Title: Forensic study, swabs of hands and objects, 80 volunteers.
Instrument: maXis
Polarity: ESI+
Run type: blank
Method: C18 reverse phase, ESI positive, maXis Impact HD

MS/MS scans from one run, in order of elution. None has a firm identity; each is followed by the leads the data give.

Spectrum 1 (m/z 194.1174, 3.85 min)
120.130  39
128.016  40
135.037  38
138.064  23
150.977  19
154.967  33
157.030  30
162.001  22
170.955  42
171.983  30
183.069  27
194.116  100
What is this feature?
Ion formula probably C11H16NO2+. Much of the strong signal is not assigned to this ion.

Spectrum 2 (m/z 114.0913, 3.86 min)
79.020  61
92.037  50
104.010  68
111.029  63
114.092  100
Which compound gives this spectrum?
Ion formula probably C6H12NO+. Much of the strong signal is not assigned to this ion.

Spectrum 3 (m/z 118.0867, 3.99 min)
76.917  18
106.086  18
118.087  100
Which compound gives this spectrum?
Ion formula probably C5H12NO2+. A better scan would help confirm this.

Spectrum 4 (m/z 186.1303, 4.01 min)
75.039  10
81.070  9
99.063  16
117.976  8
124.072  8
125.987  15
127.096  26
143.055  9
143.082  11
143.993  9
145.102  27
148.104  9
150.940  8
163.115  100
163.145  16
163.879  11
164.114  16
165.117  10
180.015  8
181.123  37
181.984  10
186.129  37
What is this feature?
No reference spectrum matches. No formula scored well.

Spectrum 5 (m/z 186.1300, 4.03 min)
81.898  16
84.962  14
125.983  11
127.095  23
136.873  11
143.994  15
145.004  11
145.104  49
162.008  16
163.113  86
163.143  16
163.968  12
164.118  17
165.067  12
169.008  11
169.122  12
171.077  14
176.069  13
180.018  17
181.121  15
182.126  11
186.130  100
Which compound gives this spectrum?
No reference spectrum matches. No formula scored well.

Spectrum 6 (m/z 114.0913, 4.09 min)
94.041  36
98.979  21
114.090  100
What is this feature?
Ion formula probably C6H12NO+. A better scan would help confirm this.

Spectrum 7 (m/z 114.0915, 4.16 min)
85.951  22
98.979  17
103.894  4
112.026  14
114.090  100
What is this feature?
Composition C6H12NO+; not identified further. A better scan would help confirm this.

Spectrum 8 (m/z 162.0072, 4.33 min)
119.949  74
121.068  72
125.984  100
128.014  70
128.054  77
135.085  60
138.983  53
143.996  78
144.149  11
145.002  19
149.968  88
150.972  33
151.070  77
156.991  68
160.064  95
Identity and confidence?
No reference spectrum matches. No formula scored well. Precursor loses H2O to 143.996.

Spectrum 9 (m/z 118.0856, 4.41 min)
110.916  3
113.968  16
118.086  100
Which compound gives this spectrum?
Ion formula probably C5H12NO2+. A better scan would help confirm this.

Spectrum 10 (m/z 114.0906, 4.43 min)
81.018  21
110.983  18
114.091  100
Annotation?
Ion formula probably C6H12NO+. A better scan would help confirm this.

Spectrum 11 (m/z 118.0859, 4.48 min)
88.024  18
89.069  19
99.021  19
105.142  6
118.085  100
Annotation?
Ion formula probably C5H12NO2+.

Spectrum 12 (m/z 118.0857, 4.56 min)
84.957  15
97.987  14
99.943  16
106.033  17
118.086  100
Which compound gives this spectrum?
Ion formula probably C5H12NO2+.

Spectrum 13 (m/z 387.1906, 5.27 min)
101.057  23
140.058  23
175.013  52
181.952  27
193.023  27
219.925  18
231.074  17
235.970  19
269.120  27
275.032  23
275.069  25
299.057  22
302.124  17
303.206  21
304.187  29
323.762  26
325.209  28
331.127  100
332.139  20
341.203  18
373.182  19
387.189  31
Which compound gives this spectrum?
Ion formula probably C21H27N2O5+. Much of the strong signal is not assigned to this ion.

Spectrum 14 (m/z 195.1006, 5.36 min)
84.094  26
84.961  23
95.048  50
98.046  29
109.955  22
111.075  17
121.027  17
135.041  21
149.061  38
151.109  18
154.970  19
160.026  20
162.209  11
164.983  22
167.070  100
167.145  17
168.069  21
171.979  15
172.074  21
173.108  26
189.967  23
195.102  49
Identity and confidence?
C11H15O3+; most likely C11H14O3 as [M+H]+. No structure assigned.

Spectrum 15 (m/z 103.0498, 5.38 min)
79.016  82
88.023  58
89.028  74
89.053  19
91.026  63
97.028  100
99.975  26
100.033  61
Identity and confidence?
C3H7N2O2+; most likely C3H6N2O2 as [M+H]+. No structure assigned. Much of the strong signal is not assigned to this ion.

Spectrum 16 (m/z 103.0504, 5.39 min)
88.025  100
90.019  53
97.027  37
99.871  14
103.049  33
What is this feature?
Ion formula probably C3H7N2O2+. A better scan would help confirm this.

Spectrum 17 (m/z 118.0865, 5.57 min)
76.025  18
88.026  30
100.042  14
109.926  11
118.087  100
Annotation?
Ion formula probably C5H12NO2+. A better scan would help confirm this.

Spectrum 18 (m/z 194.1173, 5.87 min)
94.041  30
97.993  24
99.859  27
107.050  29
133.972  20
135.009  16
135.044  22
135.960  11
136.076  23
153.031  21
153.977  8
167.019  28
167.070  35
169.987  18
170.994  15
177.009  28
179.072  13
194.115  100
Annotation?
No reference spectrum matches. No formula scored well. Precursor loses C3H9N to 135.044.

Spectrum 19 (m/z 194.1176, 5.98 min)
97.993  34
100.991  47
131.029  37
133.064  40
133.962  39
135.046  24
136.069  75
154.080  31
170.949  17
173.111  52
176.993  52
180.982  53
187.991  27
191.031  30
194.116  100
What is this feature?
Ion formula probably C11H16NO2+. A better scan would help confirm this. Much of the strong signal is not assigned to this ion.

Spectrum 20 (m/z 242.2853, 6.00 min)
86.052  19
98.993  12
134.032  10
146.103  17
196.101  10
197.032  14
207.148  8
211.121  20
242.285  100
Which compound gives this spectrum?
Ion formula probably C16H36N+. A better scan would help confirm this.

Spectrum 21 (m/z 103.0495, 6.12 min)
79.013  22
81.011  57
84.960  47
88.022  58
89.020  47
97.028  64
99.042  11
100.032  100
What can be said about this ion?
Ion formula probably C3H7N2O2+. Much of the strong signal is not assigned to this ion.

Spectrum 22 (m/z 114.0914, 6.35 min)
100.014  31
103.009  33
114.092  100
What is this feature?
Composition C6H12NO+; not identified further. A better scan would help confirm this.
